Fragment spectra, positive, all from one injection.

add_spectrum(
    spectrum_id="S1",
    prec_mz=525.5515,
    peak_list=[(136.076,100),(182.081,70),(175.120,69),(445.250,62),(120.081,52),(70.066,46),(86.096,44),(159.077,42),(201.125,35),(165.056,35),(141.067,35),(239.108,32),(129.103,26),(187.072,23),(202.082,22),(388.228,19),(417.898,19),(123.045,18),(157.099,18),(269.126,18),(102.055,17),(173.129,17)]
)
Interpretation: Low-mass fragments fit 173.129 C8H17N2O2+, 159.077 C6H11N2O3+, 120.081 C8H10N+, 102.055 C4H8NO2+, 86.096 C5H12N+. Observed at 225 s.

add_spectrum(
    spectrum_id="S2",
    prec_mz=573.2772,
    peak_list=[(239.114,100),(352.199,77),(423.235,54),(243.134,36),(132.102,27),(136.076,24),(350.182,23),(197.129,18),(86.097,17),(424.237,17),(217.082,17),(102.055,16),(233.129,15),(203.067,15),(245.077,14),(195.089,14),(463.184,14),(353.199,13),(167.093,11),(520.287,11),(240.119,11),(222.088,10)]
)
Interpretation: Low-mass fragments fit 167.093 C7H11N4O+, 136.076 C8H10NO+, 132.102 C6H14NO2+, 102.055 C4H8NO2+, 86.097 C5H12N+. Candidate ion formulas, none certain: C25H41N4O11+, score 0.12. Observed at 226 s.

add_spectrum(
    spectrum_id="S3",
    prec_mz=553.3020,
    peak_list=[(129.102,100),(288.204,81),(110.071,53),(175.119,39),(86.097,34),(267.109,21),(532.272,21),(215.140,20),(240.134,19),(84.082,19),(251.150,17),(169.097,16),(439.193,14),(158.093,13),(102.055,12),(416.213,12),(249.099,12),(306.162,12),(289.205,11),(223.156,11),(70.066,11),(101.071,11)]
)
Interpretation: Low-mass fragments fit 158.093 C6H12N3O2+, 129.102 C6H13N2O+, 110.071 C5H8N3+, 102.055 C4H8NO2+, 101.071 C4H9N2O+. Observed at 226 s.

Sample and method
Source: Homo sapiens
Acquired on: maXis
Sample: material: blood plasma; clinical group: HIV+, Lifetime MDD; mdd onset: After HIV
Title: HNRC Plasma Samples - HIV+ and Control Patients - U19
Tags: U19, HIV, Depression, Human, Plasma, HNRC
MassIVE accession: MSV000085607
